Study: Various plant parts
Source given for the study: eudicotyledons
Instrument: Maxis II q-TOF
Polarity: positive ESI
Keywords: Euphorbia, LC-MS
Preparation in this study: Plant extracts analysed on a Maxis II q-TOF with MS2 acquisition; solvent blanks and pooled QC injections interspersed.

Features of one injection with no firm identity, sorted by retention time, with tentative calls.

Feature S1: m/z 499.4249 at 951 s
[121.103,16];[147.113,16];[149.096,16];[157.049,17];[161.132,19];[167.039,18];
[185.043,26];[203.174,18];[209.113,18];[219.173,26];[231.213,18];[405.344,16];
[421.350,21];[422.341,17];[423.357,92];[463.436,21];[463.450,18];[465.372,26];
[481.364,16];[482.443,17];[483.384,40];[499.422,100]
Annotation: Tentative composition C32H55N2O2+. Another ion of the same compound would help confirm this.

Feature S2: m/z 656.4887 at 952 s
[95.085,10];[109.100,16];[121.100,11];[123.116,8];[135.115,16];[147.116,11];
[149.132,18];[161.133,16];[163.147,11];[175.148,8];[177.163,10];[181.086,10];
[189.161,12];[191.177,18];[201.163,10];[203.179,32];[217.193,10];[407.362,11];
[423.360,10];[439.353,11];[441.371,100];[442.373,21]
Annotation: Ranked ion formulas (unconfirmed): C40H66NO6+, score 0.52. Assuming C40H66NO6+: assigned ions: 441.371 C30H49O2+, 439.353 C30H47O2+, 423.360 C30H47O+, 407.362 C30H47+, 217.193 C16H25+, 201.163 C15H21+, 181.086 C10H13O3+, 177.163 C13H21+, 175.148 C13H19+, 147.116 C11H15+, 109.100 C8H13+, 95.085 C7H11+. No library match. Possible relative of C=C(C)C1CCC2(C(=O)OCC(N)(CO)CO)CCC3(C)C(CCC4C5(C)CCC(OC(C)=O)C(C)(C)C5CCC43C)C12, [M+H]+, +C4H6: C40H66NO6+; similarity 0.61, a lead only.

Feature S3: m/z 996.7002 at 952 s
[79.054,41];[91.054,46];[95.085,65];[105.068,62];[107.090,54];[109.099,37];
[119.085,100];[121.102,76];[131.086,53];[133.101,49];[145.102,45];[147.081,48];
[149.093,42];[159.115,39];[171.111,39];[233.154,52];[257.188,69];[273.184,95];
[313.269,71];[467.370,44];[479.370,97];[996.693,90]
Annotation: Formula: undetermined. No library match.

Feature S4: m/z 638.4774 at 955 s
[109.103,19];[119.086,18] = C9H11+;[135.118,21];[149.131,26];[159.117,23] = C12H15+;[161.132,31];
[163.149,20];[173.130,23];[175.147,27] = C13H19+;[191.142,19] = C13H19O+;[191.179,19];[201.163,28] = C15H21+;
[203.141,30] = C14H19O+;[203.178,19];[217.198,20];[379.302,17] = C27H39O+;[403.337,22];[421.342,42] = C30H45O+;
[437.339,55] = C30H45O2+;[441.371,93] = C30H49O2+ (loss of C10H15NO3);[455.348,100] = C30H47O3+ (loss of C10H17NO2);[456.350,22]
Annotation: Tentative composition C40H64NO5+. Estimated probability 0.54.

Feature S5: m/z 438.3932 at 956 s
[95.086,4];[105.069,3];[119.084,7] = C9H11+;[123.116,5];[133.101,23] = C10H13+;[135.116,14];
[147.116,2];[149.132,3];[163.149,2];[173.131,3];[175.147,100] = C13H19+;[176.151,9];
[177.159,2];[189.164,4];[191.178,2];[193.158,58] = C13H21O+;[194.162,5];[203.180,4];
[205.192,5] = C15H25+;[341.322,4];[405.349,6];[421.342,15]
Annotation: C27H52NO3+; most likely C27H48O3 as [M+NH4]+. No structure assigned. Estimated probability 0.88.

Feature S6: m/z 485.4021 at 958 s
[95.085,18] = C7H11+;[109.099,13];[123.115,14];[137.132,14] = C10H17+;[149.135,15];[163.149,31];
[175.154,12];[177.163,11] = C13H21+;[205.194,24] = C15H25+;[217.192,11] = C16H25+;[231.209,15] = C17H27+;[245.225,17] = C18H29+;
[259.241,14] = C19H31+;[407.366,39] = C30H47+ (loss of C2H6O3);[408.364,13];[425.372,52] = C30H49O+ (loss of C2H4O2);[426.391,12];[427.367,12];
[451.390,13];[467.385,61] = C32H51O2+ (loss of H2O);[468.379,11];[485.396,100] = C32H53O3+ precursor
Annotation: Tentative composition C32H53O3+. Estimated probability 0.89.

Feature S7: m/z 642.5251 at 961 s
[95.085,12] = C7H11+;[109.101,13] = C8H13+;[149.094,6] = C10H13O+;[149.131,8];[167.108,8] = C10H15O2+;[203.180,6];
[227.127,10] = C12H19O4+;[229.144,16] = C12H21O4+;[269.174,9] = C15H25O4+;[277.214,21] = C18H29O2+;[313.272,73] = C19H37O3+;[314.274,8];
[351.251,35] = C21H35O4+;[407.365,7];[425.376,9];[441.371,13];[467.371,100] = C28H51O5+ (loss of C9H21NO2);[468.372,16];
[507.403,68];[508.406,10];[589.478,20] = C37H65O5+ (loss of 2 H2O + NH3);[590.483,6]
Annotation: C37H72NO7+; most likely C37H68O7 as [M+NH4]+. No structure assigned. Estimated probability 0.73.

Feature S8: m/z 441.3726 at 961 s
[95.085,7] = C7H11+;[107.086,7] = C8H11+;[109.100,11] = C8H13+;[121.101,9];[123.118,9];[135.115,7];
[137.134,9] = C10H17+;[149.132,8];[163.148,6];[175.148,7] = C13H19+;[191.177,14];[201.165,6] = C15H21+;
[203.178,12];[205.195,17] = C15H25+;[217.193,11] = C16H25+;[245.224,8] = C18H29+ (loss of C12H20O2);[405.349,53] = C30H45+ (loss of 2 H2O);[406.353,30];
[407.355,7];[422.344,6];[423.359,15] = C30H47O+ (loss of H2O);[441.370,100] = C30H49O2+ precursor
Annotation: Composition C30H49O2+; not identified further. Class: Prenol lipids. This scan alone may not settle the call. Estimated probability 0.98.
